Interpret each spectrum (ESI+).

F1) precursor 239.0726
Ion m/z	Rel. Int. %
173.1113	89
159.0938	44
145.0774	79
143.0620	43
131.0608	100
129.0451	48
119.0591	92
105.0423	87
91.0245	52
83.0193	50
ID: No confident match or formula. Eluted at 170 s.

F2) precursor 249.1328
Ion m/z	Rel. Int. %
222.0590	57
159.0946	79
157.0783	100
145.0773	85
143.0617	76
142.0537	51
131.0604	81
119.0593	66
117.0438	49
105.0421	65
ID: No confident match or formula. Eluted at 173 s.

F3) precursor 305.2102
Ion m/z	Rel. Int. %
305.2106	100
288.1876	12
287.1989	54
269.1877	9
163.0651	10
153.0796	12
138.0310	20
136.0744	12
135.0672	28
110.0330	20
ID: Mass differences fit H2O to 287.1989, 2 H2O to 269.1877. Eluted at 175 s.

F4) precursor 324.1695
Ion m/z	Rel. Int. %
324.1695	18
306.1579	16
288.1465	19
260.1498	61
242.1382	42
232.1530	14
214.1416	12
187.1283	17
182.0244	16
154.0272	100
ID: Mass differences fit H2O to 306.1579, 2 H2O to 288.1465. Eluted at 175 s.

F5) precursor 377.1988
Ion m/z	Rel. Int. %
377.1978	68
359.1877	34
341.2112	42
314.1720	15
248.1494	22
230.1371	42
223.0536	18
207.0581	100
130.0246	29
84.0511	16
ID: Mass differences fit H2O to 359.1877. Eluted at 179 s.

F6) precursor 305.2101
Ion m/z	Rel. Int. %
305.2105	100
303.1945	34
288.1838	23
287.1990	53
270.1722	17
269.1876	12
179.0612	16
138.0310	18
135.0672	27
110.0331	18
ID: Mass differences fit NH3 to 288.1838, H2O to 287.1990, H2O + NH3 to 270.1722, 2 H2O to 269.1876. Eluted at 180 s.

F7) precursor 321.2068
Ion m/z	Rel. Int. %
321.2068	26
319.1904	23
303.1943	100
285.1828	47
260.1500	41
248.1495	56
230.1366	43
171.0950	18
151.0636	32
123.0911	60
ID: Best ion formula, uncertain: C19H29O4+. The call may need more than this one scan. Much of the strong signal is not assigned to this ion. Eluted at 184 s.

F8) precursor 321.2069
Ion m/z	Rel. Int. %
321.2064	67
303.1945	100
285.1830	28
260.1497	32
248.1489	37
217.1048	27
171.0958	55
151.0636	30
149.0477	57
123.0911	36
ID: Best ion formula, uncertain: C19H29O4+. Much of the strong signal is not assigned to this ion. Eluted at 187 s.

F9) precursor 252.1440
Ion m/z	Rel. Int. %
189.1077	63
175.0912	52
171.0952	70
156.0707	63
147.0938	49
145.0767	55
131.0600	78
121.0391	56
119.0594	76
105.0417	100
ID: Unassigned. Eluted at 188 s.

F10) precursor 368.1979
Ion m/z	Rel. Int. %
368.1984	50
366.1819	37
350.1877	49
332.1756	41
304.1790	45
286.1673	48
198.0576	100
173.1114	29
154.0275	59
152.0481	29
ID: Mass differences fit H2O to 350.1877, 2 H2O to 332.1756. Eluted at 189 s.

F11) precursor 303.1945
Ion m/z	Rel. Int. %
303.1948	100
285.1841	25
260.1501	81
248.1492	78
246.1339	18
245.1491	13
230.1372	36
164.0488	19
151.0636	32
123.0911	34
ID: Mass differences fit H2O to 285.1841. Small ions: 123.0911 C7H11N2+. Eluted at 190 s.

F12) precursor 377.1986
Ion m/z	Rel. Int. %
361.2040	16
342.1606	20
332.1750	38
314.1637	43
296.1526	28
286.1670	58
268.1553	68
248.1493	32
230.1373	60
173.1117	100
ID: Mass differences fit H2O + NH3 to 342.1606, CH3NO to 332.1750. Eluted at 192 s.

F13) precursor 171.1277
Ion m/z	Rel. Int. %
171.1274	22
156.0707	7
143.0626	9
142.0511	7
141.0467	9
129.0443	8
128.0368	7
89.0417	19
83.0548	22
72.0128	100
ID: Unassigned. Eluted at 192 s.

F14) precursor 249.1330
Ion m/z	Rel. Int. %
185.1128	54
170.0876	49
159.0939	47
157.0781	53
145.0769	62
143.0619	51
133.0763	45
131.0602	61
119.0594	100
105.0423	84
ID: No annotation. Eluted at 197 s.

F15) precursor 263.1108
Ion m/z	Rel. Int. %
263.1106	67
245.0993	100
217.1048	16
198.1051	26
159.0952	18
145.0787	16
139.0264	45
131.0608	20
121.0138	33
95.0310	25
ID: Mass differences fit H2O to 245.0993, CH2O2 to 217.1048. Eluted at 198 s.

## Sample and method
Study organism: Several mushrooms species
MS platform: impact HD
Setting: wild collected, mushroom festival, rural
Material: mushroom fruiting body tissue
Extract: methanol
Title: Mount Pisgah Mushrooms 2019 Samples
MassIVE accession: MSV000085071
